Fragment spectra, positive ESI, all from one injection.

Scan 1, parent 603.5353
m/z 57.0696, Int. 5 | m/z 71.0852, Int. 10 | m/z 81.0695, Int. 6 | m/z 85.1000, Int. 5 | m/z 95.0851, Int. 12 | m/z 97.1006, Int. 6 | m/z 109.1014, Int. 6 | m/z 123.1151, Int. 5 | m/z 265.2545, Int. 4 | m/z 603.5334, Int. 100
Likely formula C39H72O5 ([M+H-H2O]+, ion C39H71O4+). Estimated probability 0.85.
Peak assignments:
  m/z 57.0696 C4H9+
  m/z 71.0852 C5H11+
  m/z 81.0695 C6H9+
  m/z 95.0851 C7H11+
  m/z 97.1006 C7H13+
  m/z 109.1014 C8H13+
  m/z 603.5334 precursor

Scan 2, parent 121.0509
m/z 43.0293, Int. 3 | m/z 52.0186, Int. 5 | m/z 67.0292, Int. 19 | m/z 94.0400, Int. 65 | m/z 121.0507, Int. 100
[M+H]+ of C5H4N4, probably Purine, c1ncc2nc[nH]c2n1. Estimated probability 0.86.
Peak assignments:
  m/z 52.0186 C3H2N+ loss of C2H3N3
  m/z 67.0292 C3H3N2+ loss of C2H2N2
  m/z 94.0400 C4H4N3+ loss of HCN
  m/z 121.0507 precursor
Chance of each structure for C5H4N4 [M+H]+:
  Purine, c1ncc2nc[nH]c2n1 (86%)
  other (14%)

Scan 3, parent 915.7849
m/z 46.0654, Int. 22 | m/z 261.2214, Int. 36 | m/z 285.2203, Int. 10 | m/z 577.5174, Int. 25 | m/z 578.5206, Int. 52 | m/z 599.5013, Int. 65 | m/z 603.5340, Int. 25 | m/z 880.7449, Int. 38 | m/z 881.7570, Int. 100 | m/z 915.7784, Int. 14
Mass differences fit H2O + NH3 to 880.7449. Small ions: 46.0654 C2H8N+. No confident formula. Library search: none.

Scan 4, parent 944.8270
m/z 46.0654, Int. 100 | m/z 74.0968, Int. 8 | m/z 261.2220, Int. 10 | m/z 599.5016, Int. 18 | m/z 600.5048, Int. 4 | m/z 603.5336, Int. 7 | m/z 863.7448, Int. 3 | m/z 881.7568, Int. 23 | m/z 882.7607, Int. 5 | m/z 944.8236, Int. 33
Small ions: 74.0968 C4H12N+, 46.0654 C2H8N+. No confident formula. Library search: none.

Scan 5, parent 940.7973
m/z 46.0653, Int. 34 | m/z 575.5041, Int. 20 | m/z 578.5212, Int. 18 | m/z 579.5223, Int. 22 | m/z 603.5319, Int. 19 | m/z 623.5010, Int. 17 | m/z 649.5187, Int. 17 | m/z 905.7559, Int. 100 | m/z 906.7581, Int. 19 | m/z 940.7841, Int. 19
Mass differences fit H2O + NH3 to 905.7559. Small ions: 46.0653 C2H8N+. No confident formula. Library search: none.

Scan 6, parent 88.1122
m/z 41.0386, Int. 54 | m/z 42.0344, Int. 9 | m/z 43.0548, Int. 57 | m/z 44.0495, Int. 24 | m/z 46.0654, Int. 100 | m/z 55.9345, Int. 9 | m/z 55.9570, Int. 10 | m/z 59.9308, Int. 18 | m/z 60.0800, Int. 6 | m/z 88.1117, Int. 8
Likely formula C5H13N ([M+H]+, ion C5H14N+). Likely class: Organonitrogen compounds. Estimated probability 0.89.
Peak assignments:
  m/z 41.0386 C3H5+ loss of C2H9N
  m/z 43.0548 C3H7+ loss of C2H7N
  m/z 44.0495 C2H6N+ loss of C3H8
  m/z 46.0654 C2H8N+ loss of C3H6
  m/z 60.0800 C3H10N+ loss of C2H4
  m/z 88.1117 precursor
Chance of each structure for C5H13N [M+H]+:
  N-ethylpropan-1-amine, CCCNCC (16%)
  N,N-dimethylpropan-1-amine, CCCN(C)C (8%)
  N-ethylpropan-2-amine, CCNC(C)C (4%)
  methanidyl-methyl-propan-2-ylazanium, [CH2-][NH+](C)C(C)C (3%)
  other (69%)

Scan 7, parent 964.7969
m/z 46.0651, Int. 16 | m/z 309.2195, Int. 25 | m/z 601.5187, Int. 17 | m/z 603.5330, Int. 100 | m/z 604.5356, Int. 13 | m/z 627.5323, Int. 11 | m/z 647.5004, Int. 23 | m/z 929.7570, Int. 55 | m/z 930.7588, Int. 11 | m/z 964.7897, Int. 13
Mass differences fit H2O + NH3 to 929.7570. Small ions: 46.0651 C2H8N+. No confident formula. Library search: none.

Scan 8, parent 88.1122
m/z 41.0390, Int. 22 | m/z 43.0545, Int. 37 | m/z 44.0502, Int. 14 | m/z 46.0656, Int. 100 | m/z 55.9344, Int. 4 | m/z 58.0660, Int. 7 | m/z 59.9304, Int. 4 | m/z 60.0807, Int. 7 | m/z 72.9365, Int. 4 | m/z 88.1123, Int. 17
Likely formula C5H13N ([M+H]+, ion C5H14N+). Likely class: Organonitrogen compounds. Estimated probability 0.89.
Peak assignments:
  m/z 41.0390 C3H5+ loss of C2H9N
  m/z 43.0545 C3H7+ loss of C2H7N
  m/z 44.0502 C2H6N+ loss of C3H8
  m/z 46.0656 C2H8N+ loss of C3H6
  m/z 58.0660 C3H8N+ loss of C2H6
  m/z 60.0807 C3H10N+ loss of C2H4
  m/z 88.1123 precursor
Chance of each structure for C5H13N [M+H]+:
  N-ethylpropan-1-amine, CCCNCC (16%)
  N,N-dimethylpropan-1-amine, CCCN(C)C (8%)
  N-ethylpropan-2-amine, CCNC(C)C (4%)
  methanidyl-methyl-propan-2-ylazanium, [CH2-][NH+](C)C(C)C (3%)
  other (69%)

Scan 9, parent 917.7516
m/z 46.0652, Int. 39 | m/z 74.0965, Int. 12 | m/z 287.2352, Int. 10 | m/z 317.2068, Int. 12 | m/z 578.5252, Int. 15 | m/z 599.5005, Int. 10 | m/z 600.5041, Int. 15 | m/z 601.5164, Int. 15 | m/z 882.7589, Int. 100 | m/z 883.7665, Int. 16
Small ions: 74.0965 C4H12N+, 46.0652 C2H8N+. No confident formula. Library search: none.

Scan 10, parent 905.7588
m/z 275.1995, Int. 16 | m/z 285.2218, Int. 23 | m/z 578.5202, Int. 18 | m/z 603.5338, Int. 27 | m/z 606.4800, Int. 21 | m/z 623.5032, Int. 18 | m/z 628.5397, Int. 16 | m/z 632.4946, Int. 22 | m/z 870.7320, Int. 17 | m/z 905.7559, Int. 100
No confident formula. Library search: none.

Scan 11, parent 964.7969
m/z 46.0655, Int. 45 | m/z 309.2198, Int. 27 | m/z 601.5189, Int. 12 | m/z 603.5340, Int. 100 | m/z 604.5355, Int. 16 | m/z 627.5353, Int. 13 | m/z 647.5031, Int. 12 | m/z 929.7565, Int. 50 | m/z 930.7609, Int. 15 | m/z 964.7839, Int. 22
Mass differences fit H2O + NH3 to 929.7565. Small ions: 46.0655 C2H8N+. No confident formula. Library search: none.

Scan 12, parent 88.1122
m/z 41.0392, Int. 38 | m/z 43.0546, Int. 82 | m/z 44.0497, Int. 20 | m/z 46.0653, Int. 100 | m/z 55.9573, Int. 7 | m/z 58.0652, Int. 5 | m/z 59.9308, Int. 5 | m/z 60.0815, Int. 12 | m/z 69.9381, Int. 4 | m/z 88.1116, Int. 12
Likely formula C5H13N ([M+H]+, ion C5H14N+). Estimated probability 0.89.
Peak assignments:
  m/z 41.0392 C3H5+ loss of C2H9N
  m/z 43.0546 C3H7+ loss of C2H7N
  m/z 44.0497 C2H6N+ loss of C3H8
  m/z 46.0653 C2H8N+ loss of C3H6
  m/z 58.0652 C3H8N+ loss of C2H6
  m/z 60.0815 C3H10N+ loss of C2H4
  m/z 88.1116 precursor
Chance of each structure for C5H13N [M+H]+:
  N-ethylpropan-1-amine, CCCNCC (16%)
  N,N-dimethylpropan-1-amine, CCCN(C)C (8%)
  N-ethylpropan-2-amine, CCNC(C)C (4%)
  methanidyl-methyl-propan-2-ylazanium, [CH2-][NH+](C)C(C)C (3%)
  other (69%)

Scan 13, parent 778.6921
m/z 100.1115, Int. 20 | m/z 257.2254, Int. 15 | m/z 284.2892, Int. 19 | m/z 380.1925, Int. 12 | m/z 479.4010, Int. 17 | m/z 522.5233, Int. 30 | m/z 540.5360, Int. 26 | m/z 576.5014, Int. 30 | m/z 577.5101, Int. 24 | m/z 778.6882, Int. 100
Tentative composition C48H92NO6+.

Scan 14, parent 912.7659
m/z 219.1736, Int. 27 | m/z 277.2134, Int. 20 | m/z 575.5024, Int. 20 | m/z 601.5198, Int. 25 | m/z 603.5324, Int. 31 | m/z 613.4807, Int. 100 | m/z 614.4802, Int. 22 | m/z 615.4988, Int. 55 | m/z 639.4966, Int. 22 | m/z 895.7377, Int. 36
Tentative composition C57H102NO7+.
Peak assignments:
  m/z 219.1736 C15H23O+
  m/z 575.5024 C37H67O4+
  m/z 601.5198 C39H69O4+
  m/z 603.5324 C39H71O4+
  m/z 613.4807 C39H65O5+
  m/z 615.4988 C39H67O5+
  m/z 639.4966 C41H67O5+
  m/z 895.7377 C57H99O7+ loss of NH3

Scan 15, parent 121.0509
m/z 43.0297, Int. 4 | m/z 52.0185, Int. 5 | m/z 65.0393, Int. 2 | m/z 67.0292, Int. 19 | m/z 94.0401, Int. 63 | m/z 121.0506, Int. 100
[M+H]+ of C5H4N4, probably Purine, c1ncc2nc[nH]c2n1. Estimated probability 0.86.
Peak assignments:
  m/z 52.0185 C3H2N+ loss of C2H3N3
  m/z 67.0292 C3H3N2+ loss of C2H2N2
  m/z 94.0401 C4H4N3+ loss of HCN
  m/z 121.0506 precursor
Chance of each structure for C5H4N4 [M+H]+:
  Purine, c1ncc2nc[nH]c2n1 (86%)
  other (14%)

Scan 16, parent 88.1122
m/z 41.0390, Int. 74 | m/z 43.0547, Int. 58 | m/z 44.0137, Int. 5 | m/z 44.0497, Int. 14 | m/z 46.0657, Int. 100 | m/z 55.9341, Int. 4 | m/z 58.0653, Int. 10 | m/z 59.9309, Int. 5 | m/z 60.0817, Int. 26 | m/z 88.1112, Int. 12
Likely formula C5H13N ([M+H]+, ion C5H14N+). Estimated probability 0.89.
Peak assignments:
  m/z 41.0390 C3H5+ loss of C2H9N
  m/z 43.0547 C3H7+ loss of C2H7N
  m/z 44.0497 C2H6N+ loss of C3H8
  m/z 46.0657 C2H8N+ loss of C3H6
  m/z 58.0653 C3H8N+ loss of C2H6
  m/z 88.1112 precursor
Chance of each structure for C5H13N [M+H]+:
  N-ethylpropan-1-amine, CCCNCC (16%)
  N,N-dimethylpropan-1-amine, CCCN(C)C (8%)
  N-ethylpropan-2-amine, CCNC(C)C (4%)
  methanidyl-methyl-propan-2-ylazanium, [CH2-][NH+](C)C(C)C (3%)
  other (69%)

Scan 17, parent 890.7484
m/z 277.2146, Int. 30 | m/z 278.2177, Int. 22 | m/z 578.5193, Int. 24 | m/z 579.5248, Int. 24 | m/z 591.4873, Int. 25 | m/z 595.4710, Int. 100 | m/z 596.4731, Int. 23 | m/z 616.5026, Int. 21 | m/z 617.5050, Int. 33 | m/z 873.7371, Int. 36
No confident formula. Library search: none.

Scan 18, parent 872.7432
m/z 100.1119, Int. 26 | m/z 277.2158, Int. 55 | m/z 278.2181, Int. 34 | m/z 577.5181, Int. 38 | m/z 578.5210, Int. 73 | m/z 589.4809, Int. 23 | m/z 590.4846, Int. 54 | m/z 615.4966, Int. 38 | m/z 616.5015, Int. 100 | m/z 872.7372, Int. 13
Small ions: 100.1119 C6H14N+. No confident formula. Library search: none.

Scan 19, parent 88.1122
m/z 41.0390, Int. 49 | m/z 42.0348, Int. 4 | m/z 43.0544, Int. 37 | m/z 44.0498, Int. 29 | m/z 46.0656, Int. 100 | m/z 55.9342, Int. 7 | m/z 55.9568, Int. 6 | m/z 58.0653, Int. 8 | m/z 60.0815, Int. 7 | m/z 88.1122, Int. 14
Likely formula C5H13N ([M+H]+, ion C5H14N+). Estimated probability 0.89.
Peak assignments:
  m/z 41.0390 C3H5+ loss of C2H9N
  m/z 43.0544 C3H7+ loss of C2H7N
  m/z 44.0498 C2H6N+ loss of C3H8
  m/z 46.0656 C2H8N+ loss of C3H6
  m/z 58.0653 C3H8N+ loss of C2H6
  m/z 60.0815 C3H10N+ loss of C2H4
  m/z 88.1122 precursor
Chance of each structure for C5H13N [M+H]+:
  N-ethylpropan-1-amine, CCCNCC (16%)
  N,N-dimethylpropan-1-amine, CCCN(C)C (8%)
  N-ethylpropan-2-amine, CCNC(C)C (4%)
  methanidyl-methyl-propan-2-ylazanium, [CH2-][NH+](C)C(C)C (3%)
  other (69%)

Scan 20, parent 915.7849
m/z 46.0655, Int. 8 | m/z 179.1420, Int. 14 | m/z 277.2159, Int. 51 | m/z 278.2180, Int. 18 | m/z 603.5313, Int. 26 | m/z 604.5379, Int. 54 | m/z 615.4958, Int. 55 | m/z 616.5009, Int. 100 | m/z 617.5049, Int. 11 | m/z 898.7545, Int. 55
Mass differences fit NH3 to 898.7545. Small ions: 46.0655 C2H8N+. No confident formula. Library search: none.

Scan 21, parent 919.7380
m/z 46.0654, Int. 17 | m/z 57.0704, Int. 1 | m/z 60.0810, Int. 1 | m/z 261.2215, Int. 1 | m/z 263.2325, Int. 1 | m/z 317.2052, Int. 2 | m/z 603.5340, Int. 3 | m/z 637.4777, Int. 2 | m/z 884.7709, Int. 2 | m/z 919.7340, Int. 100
Tentative composition C57H100NaO7+.

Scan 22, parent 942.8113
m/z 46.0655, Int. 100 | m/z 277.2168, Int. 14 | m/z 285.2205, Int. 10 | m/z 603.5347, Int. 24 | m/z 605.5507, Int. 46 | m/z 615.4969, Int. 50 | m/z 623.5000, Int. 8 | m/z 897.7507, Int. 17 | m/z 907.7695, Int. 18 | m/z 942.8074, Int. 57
Mass differences fit H2O + NH3 to 907.7695, C2H7N to 897.7507. Small ions: 46.0655 C2H8N+. No confident formula. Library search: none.

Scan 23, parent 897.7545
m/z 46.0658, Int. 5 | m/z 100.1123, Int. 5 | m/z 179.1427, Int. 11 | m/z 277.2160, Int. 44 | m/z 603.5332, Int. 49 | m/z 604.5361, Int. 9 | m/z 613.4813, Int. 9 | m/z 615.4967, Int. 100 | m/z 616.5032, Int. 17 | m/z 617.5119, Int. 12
Tentative composition C57H101O7+.
Peak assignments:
  m/z 179.1427 C12H19O+
  m/z 277.2160 C18H29O2+
  m/z 603.5332 C39H71O4+
  m/z 613.4813 C39H65O5+
  m/z 615.4967 C39H67O5+
  m/z 616.5032 C39H68O5+•
  m/z 617.5119 C39H69O5+

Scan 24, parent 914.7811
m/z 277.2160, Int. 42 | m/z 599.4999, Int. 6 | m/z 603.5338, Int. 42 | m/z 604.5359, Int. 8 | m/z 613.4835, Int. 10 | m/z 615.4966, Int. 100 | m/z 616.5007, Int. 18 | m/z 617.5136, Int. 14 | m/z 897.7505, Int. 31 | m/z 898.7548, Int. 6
Tentative composition C57H104NO7+.
Peak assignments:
  m/z 277.2160 C18H29O2+
  m/z 603.5338 C39H71O4+
  m/z 613.4835 C39H65O5+
  m/z 615.4966 C39H67O5+
  m/z 617.5136 C39H69O5+
  m/z 897.7505 C57H101O7+ loss of NH3

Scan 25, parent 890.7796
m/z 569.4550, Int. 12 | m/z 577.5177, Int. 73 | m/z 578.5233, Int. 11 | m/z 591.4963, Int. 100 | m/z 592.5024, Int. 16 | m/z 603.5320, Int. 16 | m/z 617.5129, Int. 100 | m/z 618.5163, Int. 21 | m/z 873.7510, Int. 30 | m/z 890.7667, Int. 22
Tentative composition C55H104NO7+.
Peak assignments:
  m/z 577.5177 C37H69O4+
  m/z 591.4963 C37H67O5+
  m/z 603.5320 C39H71O4+
  m/z 617.5129 C39H69O5+
  m/z 873.7510 C55H101O7+ loss of NH3

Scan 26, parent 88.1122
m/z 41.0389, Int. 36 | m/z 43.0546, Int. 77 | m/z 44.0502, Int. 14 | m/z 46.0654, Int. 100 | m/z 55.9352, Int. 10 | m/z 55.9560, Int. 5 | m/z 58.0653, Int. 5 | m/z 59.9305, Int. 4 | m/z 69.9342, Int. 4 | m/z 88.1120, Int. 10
Likely formula C5H13N ([M+H]+, ion C5H14N+). Estimated probability 0.89.
Peak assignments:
  m/z 41.0389 C3H5+ loss of C2H9N
  m/z 43.0546 C3H7+ loss of C2H7N
  m/z 44.0502 C2H6N+ loss of C3H8
  m/z 46.0654 C2H8N+ loss of C3H6
  m/z 58.0653 C3H8N+ loss of C2H6
  m/z 88.1120 precursor
Chance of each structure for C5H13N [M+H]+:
  N-ethylpropan-1-amine, CCCNCC (16%)
  N,N-dimethylpropan-1-amine, CCCN(C)C (8%)
  N-ethylpropan-2-amine, CCNC(C)C (4%)
  methanidyl-methyl-propan-2-ylazanium, [CH2-][NH+](C)C(C)C (3%)
  other (69%)

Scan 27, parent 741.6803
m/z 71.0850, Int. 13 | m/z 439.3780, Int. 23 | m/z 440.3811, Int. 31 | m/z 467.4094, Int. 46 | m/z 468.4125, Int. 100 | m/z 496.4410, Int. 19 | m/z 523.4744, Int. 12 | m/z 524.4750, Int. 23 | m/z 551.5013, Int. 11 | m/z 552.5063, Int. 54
Small ions: 71.0850 C5H11+. No confident formula. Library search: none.

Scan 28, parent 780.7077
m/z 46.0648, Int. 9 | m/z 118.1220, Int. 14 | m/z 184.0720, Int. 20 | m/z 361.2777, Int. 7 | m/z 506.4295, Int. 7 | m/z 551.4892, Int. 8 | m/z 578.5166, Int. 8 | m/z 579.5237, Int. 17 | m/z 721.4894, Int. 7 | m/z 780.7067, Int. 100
Small ions: 118.1220 C6H16NO+, 46.0648 C2H8N+. No confident formula. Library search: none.

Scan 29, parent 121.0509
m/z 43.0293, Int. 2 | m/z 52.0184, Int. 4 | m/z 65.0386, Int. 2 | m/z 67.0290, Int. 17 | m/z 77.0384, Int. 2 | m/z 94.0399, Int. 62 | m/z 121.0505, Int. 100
[M+H]+ of C5H4N4, probably Purine, c1ncc2nc[nH]c2n1. Estimated probability 0.86.
Peak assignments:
  m/z 52.0184 C3H2N+ loss of C2H3N3
  m/z 67.0290 C3H3N2+ loss of C2H2N2
  m/z 94.0399 C4H4N3+ loss of HCN
  m/z 121.0505 precursor
Chance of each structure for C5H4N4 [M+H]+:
  Purine, c1ncc2nc[nH]c2n1 (86%)
  other (14%)

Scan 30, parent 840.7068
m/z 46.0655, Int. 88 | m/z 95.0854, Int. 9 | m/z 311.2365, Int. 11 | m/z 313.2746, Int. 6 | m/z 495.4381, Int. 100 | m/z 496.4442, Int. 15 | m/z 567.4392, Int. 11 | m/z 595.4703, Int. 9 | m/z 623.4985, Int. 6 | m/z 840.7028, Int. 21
Tentative composition C53H94NO6+. Estimated probability 0.81.
Peak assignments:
  m/z 95.0854 C7H11+
  m/z 311.2365 C22H31O+
  m/z 313.2746 C19H37O3+
  m/z 495.4381 C31H59O4+
  m/z 567.4392 C37H59O4+
  m/z 595.4703 C39H63O4+
  m/z 840.7028 precursor

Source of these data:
Organism: Homo sapiens
MS platform: 6545 Q-TOF LC/MS
Dose: 40 uL injection
Data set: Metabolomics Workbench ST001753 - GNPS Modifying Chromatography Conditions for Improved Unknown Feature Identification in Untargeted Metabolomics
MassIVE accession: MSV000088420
